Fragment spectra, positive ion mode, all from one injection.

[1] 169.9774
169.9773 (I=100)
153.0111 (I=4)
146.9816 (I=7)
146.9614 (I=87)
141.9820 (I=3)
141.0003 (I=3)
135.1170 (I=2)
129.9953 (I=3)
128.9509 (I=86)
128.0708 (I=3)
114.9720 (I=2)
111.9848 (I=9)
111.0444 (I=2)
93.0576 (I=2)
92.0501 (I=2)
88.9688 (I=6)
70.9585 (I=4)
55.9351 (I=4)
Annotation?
Reads as inorganic or metal-containing ion. Retention 9.7 min.

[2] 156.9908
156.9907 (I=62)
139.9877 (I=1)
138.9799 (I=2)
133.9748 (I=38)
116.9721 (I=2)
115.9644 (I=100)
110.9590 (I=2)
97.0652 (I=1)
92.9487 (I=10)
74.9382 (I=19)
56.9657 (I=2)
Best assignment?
Reads as inorganic or metal-containing ion. Retention 9.6 min.

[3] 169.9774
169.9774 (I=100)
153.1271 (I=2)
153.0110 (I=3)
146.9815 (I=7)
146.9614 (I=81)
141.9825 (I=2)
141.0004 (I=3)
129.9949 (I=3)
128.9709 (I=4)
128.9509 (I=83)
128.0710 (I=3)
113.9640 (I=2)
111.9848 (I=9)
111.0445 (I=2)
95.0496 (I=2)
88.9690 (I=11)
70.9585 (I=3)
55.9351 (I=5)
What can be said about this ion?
Reads as inorganic or metal-containing ion. Retention 9.6 min.

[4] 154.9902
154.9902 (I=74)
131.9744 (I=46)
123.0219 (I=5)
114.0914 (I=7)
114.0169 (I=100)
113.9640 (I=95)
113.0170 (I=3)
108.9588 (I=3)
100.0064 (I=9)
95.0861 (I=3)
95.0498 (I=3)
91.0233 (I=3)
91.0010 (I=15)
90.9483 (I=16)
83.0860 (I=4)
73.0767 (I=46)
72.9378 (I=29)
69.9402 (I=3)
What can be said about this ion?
Likely iron adduct ion: FeC4H7N2O+. Retention 9.7 min.

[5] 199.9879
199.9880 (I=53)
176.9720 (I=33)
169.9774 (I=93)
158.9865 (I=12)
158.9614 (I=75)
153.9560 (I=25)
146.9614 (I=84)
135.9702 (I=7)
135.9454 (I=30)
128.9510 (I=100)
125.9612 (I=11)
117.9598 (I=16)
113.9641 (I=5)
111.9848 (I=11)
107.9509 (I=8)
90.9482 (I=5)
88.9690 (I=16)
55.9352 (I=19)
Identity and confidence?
Reads as inorganic or metal-containing ion. Retention 9.7 min.

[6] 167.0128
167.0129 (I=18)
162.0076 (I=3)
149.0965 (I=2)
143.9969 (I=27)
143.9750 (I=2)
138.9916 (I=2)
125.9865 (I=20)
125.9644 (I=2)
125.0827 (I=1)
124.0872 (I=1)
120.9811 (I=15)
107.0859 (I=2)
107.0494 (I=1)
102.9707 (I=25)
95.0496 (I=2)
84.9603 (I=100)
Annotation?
Reads as inorganic or metal-containing ion. Retention 9.6 min.

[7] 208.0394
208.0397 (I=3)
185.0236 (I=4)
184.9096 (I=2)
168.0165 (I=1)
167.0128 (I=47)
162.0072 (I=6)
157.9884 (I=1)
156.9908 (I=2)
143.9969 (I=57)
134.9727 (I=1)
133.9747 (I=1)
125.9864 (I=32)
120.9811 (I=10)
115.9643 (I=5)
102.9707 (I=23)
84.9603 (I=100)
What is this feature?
Likely calcium adduct ion: CaC7H10N3O2+. Retention 9.5 min.

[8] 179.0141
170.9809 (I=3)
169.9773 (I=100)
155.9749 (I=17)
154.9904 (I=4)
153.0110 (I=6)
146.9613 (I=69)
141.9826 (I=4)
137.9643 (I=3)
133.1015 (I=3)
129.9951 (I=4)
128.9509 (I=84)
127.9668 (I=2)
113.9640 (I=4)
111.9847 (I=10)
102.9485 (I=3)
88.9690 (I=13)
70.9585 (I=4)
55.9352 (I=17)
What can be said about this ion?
Reads as inorganic or metal-containing ion. Retention 9.6 min.

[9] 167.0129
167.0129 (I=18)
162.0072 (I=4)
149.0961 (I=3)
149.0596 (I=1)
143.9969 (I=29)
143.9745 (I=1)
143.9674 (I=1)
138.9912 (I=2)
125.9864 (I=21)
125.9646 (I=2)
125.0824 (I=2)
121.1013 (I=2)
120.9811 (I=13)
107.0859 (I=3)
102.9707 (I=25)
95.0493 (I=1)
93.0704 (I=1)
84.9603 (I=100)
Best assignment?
Reads as inorganic or metal-containing ion. Retention 9.7 min.

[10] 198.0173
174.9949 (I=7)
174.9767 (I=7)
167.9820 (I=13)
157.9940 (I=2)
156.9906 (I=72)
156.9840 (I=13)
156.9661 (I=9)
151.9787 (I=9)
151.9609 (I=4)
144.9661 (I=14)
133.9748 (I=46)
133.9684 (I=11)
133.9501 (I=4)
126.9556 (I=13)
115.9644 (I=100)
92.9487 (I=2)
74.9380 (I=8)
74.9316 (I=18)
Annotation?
Reads as inorganic or metal-containing ion. Retention 9.7 min.

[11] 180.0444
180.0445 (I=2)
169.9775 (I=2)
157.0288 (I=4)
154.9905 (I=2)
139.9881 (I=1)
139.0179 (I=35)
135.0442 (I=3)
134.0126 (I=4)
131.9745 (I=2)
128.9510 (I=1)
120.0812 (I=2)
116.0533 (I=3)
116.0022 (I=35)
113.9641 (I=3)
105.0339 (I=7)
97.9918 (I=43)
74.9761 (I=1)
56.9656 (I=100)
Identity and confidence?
Likely calcium adduct ion: CaC6H10N3O+. Retention 9.6 min.

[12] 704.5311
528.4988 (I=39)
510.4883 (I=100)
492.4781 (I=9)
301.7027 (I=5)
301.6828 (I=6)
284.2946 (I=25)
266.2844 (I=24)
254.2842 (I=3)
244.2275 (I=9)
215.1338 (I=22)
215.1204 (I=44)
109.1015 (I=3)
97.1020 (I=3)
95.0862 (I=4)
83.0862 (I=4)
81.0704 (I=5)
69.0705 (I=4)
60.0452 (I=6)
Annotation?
[M+H]+ of C38H73NO10; a weak lead is Alpha-Galactouronosylceramide II, CCCCCCCCCCCCCCCC(O)C(COC1OC(C(=O)O)C(O)C(O)C1O)NC(=O)C(O)CCCCCCCCCCCC or something close to it. Class: Sphingolipids. Retention 9.7 min.
Chance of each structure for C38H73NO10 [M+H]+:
- Alpha-Galactouronosylceramide II, CCCCCCCCCCCCCCCC(O)C(COC1OC(C(=O)O)C(O)C(O)C1O)NC(=O)C(O)CCCCCCCCCCCC, p=0.66
- none of these, p=0.34
Peak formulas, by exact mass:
- 528.4988 C32H66NO4+
- 510.4883 C32H64NO3+
- 492.4781 C32H62NO2+
- 284.2946 C18H38NO+
- 266.2844 C18H36N+
- 244.2275 C14H30NO2+
- 95.0862 C7H11+
- 83.0862 C6H11+
- 81.0704 C6H9+
- 69.0705 C5H9+
- 60.0452 C2H6NO+

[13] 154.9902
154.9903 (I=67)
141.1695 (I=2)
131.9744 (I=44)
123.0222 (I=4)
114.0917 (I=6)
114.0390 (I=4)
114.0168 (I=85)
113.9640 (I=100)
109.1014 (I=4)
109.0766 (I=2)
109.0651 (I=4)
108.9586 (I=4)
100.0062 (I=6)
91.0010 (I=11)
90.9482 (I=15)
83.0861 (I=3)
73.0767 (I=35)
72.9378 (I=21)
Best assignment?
Likely iron adduct ion: FeC4H7N2O+. Retention 9.6 min.

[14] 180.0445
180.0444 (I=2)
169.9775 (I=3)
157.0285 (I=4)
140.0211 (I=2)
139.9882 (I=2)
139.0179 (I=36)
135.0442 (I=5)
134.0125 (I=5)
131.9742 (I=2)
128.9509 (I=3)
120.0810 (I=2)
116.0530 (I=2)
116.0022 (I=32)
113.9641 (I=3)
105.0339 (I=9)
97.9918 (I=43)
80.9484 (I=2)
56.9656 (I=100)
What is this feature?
Likely calcium adduct ion: CaC6H10N3O+. Retention 9.7 min.

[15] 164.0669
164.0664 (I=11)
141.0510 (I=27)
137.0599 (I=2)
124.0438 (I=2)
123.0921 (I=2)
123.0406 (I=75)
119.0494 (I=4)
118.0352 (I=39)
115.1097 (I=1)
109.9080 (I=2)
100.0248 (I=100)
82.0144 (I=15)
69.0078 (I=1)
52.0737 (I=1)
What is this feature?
Likely magnesium adduct ion: MgC6H10N3O+. Retention 9.6 min.

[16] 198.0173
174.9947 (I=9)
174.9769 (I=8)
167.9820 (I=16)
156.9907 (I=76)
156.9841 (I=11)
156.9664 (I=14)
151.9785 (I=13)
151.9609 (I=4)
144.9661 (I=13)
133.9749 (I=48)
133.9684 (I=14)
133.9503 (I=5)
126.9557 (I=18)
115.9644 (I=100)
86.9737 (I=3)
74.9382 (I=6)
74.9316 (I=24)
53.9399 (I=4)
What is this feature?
Reads as inorganic or metal-containing ion. Retention 9.5 min.

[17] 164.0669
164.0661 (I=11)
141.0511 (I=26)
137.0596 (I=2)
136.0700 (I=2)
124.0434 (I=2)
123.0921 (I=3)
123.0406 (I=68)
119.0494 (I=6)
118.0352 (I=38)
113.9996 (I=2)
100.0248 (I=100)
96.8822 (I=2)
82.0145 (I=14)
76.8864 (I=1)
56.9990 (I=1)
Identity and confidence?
Likely magnesium adduct ion: MgC6H10N3O+. Retention 9.7 min.

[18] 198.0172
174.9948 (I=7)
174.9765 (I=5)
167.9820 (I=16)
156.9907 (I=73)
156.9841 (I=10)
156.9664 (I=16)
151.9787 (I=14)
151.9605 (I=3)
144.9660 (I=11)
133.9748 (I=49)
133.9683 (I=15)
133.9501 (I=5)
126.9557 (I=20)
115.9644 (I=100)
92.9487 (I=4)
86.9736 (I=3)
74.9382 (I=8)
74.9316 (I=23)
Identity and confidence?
Reads as inorganic or metal-containing ion. Retention 9.6 min.

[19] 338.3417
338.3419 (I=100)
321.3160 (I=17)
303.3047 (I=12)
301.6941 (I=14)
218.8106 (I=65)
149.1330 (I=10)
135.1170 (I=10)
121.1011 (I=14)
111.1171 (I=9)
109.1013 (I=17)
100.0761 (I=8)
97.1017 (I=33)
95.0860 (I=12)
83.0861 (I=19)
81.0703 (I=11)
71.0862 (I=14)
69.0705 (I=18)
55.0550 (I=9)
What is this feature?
A weak lead: FA 22:1 amide, C22H43NO, [M+H]+. Retention 9.7 min.
Peak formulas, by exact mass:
- 338.3419 C22H44NO+ precursor
- 321.3160 C22H41O+ loss of NH3
- 303.3047 C22H39+ loss of H2O + NH3
- 149.1330 C11H17+
- 135.1170 C10H15+
- 121.1011 C9H13+
- 111.1171 C8H15+
- 109.1013 C8H13+
- 100.0761 C5H10NO+
- 97.1017 C7H13+
- 95.0860 C7H11+
- 83.0861 C6H11+
- 81.0703 C6H9+
- 71.0862 C5H11+
- 69.0705 C5H9+
- 55.0550 C4H7+

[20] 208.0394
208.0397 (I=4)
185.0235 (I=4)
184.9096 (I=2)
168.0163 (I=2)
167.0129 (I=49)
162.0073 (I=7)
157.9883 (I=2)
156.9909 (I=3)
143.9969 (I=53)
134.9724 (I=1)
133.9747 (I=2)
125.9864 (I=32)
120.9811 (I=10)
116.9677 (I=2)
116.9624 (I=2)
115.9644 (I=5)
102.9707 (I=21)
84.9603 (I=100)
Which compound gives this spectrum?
Likely calcium adduct ion: CaC7H10N3O2+. Retention 9.6 min.

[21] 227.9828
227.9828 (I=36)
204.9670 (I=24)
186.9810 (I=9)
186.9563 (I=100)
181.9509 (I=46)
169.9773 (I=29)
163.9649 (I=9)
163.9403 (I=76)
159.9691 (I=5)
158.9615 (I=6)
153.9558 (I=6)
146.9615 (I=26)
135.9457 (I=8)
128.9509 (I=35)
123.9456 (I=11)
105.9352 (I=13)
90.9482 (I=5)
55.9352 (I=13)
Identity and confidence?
Reads as inorganic or metal-containing ion. Retention 9.6 min.

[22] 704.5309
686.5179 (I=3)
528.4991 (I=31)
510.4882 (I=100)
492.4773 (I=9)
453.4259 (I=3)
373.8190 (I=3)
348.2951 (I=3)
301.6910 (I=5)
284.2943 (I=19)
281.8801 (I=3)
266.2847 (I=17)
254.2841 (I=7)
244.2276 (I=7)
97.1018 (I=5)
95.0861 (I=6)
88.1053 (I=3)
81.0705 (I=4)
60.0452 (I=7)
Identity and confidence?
[M+H]+ of C38H73NO10; a weak lead is Alpha-Galactouronosylceramide II, CCCCCCCCCCCCCCCC(O)C(COC1OC(C(=O)O)C(O)C(O)C1O)NC(=O)C(O)CCCCCCCCCCCC or something close to it. Class: Sphingolipids. Retention 9.5 min.
Chance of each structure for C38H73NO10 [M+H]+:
- Alpha-Galactouronosylceramide II, CCCCCCCCCCCCCCCC(O)C(COC1OC(C(=O)O)C(O)C(O)C1O)NC(=O)C(O)CCCCCCCCCCCC, p=0.68
- none of these, p=0.32
Peak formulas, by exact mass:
- 528.4991 C32H66NO4+
- 510.4882 C32H64NO3+
- 492.4773 C32H62NO2+
- 266.2847 C18H36N+
- 254.2841 C17H36N+
- 244.2276 C14H30NO2+
- 97.1018 C7H13+
- 95.0861 C7H11+
- 81.0705 C6H9+
- 60.0452 C2H6NO+

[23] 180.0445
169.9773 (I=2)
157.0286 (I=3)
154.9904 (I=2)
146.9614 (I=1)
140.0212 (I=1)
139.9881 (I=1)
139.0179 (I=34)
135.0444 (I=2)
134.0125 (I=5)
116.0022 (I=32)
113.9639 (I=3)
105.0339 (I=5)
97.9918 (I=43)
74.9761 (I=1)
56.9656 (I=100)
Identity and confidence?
Likely calcium adduct ion: CaC6H10N3O+. Retention 9.5 min.

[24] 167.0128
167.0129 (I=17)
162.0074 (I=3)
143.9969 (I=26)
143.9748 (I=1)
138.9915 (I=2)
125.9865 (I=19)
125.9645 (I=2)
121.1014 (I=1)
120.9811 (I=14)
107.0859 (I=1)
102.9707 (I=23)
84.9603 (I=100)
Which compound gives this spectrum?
Reads as inorganic or metal-containing ion. Retention 9.5 min.

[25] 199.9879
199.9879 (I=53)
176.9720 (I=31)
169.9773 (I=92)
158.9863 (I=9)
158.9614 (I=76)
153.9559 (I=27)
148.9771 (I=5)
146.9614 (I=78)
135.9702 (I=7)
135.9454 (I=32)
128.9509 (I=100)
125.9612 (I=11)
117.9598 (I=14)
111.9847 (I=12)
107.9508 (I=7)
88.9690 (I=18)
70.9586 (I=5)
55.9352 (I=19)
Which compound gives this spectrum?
Reads as inorganic or metal-containing ion. Retention 9.6 min.

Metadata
Mass spectrometer: Q-Exactive HF
Preparation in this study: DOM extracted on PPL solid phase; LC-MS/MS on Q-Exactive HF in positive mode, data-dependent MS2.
Method: Q-Exactive HF, positive mode, MS2
Run type: pooled QC
Study: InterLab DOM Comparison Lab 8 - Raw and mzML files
